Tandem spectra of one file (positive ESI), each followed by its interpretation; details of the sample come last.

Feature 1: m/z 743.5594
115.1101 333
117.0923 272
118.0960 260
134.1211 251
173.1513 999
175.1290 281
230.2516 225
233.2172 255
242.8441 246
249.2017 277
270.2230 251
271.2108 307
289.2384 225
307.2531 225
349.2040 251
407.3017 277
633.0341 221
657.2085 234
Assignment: By mass alone: 118.0960 C4H12N3O+, 117.0923 C6H13O2+. Elutes at 8.2 min.

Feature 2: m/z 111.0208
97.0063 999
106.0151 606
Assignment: Tentative composition C2H8O3P+. This scan alone may not settle the call. Confidence 0.76. Elutes at 7.9 min.
Peak assignments: m/z 97.0063 CH6O3P+

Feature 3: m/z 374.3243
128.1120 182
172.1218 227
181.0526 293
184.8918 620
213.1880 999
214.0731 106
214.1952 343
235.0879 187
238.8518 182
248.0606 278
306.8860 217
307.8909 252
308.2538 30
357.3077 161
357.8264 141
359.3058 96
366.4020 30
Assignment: Tentative composition C21H44NO4+. This scan alone may not settle the call. Some main peaks are unassigned, so the spectrum may be mixed. Elutes at 8.4 min.

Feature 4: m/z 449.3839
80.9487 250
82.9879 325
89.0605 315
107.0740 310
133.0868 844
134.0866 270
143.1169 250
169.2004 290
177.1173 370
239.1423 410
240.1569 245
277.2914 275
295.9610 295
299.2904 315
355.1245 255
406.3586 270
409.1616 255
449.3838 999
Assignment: Tentative composition C25H53O6+. This scan alone may not settle the call. Some main peaks are unassigned, so the spectrum may be mixed. Elutes at 8.0 min.

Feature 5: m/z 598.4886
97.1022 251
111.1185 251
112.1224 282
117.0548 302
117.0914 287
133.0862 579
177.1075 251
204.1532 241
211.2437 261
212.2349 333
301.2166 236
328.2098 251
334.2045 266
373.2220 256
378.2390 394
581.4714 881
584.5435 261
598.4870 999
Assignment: Tentative composition C31H68NO9+. This scan alone may not settle the call. Some main peaks are unassigned, so the spectrum may be mixed. Elutes at 7.8 min.

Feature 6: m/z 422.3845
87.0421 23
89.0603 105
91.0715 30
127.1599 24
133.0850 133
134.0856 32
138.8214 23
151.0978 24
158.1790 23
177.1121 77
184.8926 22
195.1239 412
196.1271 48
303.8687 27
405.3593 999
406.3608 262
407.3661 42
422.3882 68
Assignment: Tentatively 2-[2-[2-(2-pentadecoxyethoxy)ethoxy]ethoxy]ethanol, CCCCCCCCCCCCCCCOCCOCCOCCOCCO or a related isomer (C23H48O5, [M+NH4]+). Confidence 0.63. Elutes at 7.9 min.
Ranked candidates for C23H48O5 [M+NH4]+: 2-[2-[2-(2-pentadecoxyethoxy)ethoxy]ethoxy]ethanol, CCCCCCCCCCCCCCCOCCOCCOCCOCCO 63%; something else 37%
Peak assignments: m/z 422.3882 C23H52NO5+ (precursor); m/z 405.3593 C23H49O5+; m/z 195.1239 C8H19O5+

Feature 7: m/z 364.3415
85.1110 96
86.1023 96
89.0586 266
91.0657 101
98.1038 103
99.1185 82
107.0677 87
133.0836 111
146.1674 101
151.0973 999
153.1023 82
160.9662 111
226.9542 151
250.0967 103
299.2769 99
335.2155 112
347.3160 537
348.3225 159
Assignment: C20H46NO4+; most likely C20H42O4 as [M+NH4]+. No structure assigned. Confidence 0.74. Elutes at 7.6 min.
Ranked candidates for C20H42O4 [M+NH4]+: 2-[2-(2-tetradecoxyethoxy)ethoxy]ethanol, CCCCCCCCCCCCCCOCCOCCOCCO 38%; something else 62%
Peak assignments: m/z 347.3160 C20H43O4+; m/z 151.0973 C6H15O4+

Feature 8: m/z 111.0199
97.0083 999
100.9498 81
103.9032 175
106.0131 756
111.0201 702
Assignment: Tentative composition C2H8O3P+. This scan alone may not settle the call. Elutes at 8.5 min.

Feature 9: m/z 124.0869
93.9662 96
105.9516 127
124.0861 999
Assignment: The ion is C6H10N3+. This scan alone may not settle the call. Elutes at 8.9 min.

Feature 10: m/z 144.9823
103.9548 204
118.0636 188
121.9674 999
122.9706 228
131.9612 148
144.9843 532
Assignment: Reads as inorganic or metal-containing ion. Confidence 0.80. Elutes at 9.4 min.

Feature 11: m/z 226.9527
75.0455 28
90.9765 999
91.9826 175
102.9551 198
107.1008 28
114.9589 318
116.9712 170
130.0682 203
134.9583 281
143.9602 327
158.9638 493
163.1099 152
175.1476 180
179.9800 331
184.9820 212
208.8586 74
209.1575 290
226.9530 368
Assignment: Reads as salt cluster ion (C3HO4F3Na3+). This scan alone may not settle the call. Confidence 0.95. Elutes at 9.5 min.

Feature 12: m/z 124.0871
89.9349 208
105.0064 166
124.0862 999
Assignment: Tentative composition C6H10N3+. This scan alone may not settle the call. Elutes at 8.8 min.

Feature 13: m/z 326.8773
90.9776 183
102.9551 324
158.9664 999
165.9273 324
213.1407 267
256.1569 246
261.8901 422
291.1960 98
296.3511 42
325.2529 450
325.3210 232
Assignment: Reads as salt cluster ion (C2H4O4Cl2F3Na3K+). This scan alone may not settle the call. Confidence 0.94. Elutes at 9.2 min.

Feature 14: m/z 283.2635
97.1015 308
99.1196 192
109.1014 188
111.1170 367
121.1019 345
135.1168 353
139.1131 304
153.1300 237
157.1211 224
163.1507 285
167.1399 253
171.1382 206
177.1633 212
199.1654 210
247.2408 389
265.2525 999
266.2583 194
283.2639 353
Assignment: The ion is C18H35O2+. Elutes at 8.0 min.

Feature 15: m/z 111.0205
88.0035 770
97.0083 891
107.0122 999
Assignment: Tentative composition C2H8O3P+. This scan alone may not settle the call. Elutes at 8.9 min.

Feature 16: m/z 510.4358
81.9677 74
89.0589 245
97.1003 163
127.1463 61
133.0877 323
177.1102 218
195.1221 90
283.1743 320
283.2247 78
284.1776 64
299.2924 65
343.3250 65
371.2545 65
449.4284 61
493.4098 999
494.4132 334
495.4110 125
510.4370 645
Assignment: Tentative composition C27H60NO7+. This ion alone may not settle the call. Confidence 0.60. Elutes at 7.9 min.
Peak assignments: m/z 510.4370 C27H60NO7+ (precursor); m/z 493.4098 C27H57O7+; m/z 283.1743 C12H27O7+; m/z 195.1221 C8H19O5+; m/z 97.1003 C7H13+

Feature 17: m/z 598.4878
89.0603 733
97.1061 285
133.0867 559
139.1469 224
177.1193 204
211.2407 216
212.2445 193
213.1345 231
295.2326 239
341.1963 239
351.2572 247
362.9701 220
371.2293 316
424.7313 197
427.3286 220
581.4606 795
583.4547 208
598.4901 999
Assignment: Tentative composition C31H68NO9+. This scan alone may not settle the call. Elutes at 7.8 min.

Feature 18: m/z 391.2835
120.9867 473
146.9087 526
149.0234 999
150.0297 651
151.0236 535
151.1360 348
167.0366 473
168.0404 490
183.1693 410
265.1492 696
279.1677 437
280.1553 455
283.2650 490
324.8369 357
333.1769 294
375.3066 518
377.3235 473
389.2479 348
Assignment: Tentative composition C24H39O4+. Some main peaks are unassigned, so the spectrum may be mixed. Elutes at 8.7 min.

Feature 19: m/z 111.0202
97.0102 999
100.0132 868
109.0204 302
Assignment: Tentative composition C2H8O3P+. This scan alone may not settle the call. Elutes at 8.7 min.

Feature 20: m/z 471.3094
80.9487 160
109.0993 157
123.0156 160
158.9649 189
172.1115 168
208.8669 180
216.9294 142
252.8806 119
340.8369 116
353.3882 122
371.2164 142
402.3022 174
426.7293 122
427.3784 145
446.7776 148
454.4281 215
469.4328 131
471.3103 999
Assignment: Tentative composition C27H44NaO5+. This ion alone may not settle the call. Some main peaks are unassigned, so the spectrum may be mixed. Elutes at 9.0 min.

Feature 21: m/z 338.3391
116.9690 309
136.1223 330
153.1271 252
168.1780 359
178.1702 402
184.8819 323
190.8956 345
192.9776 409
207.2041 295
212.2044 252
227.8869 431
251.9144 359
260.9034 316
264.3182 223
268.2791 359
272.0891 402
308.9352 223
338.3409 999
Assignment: Tentative composition C22H44NO+. This scan alone may not settle the call. Some main peaks are unassigned, so the spectrum may be mixed. Elutes at 8.7 min.

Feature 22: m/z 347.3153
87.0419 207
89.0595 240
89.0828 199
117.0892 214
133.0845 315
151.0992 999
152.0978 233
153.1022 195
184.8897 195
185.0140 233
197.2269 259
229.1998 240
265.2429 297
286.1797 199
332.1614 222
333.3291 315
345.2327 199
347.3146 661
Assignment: C20H43O4+; most likely C20H42O4 as [M+H]+. No structure assigned. Some main peaks are unassigned, so the spectrum may be mixed. Elutes at 7.7 min.

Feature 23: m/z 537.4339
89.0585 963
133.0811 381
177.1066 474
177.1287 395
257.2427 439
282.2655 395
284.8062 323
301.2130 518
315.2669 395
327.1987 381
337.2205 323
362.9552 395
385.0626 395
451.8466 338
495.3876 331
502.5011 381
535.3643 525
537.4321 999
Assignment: The ion is C29H61O8+. This scan alone may not settle the call. Some main peaks are unassigned, so the spectrum may be mixed. Elutes at 7.9 min.

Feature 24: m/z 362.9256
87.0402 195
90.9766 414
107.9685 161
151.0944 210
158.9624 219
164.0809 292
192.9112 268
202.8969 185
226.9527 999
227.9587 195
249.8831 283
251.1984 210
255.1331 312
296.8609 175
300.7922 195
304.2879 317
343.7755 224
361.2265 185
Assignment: Reads as inorganic or metal-containing ion. This scan alone may not settle the call. Confidence 0.78. Elutes at 9.6 min.

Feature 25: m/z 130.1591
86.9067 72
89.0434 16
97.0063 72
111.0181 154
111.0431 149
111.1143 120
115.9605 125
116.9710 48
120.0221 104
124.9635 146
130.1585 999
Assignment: Tentative composition C8H20N+. Elutes at 9.0 min.

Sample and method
Organism or sample type: Homo sapiens
Instrument: maXis
This injection: material: skin swab, Armpit; clinical group: healthy; treatment: personal products resumed; time: week 8; method: C18 positive ESI, maXis Q-TOF
Title: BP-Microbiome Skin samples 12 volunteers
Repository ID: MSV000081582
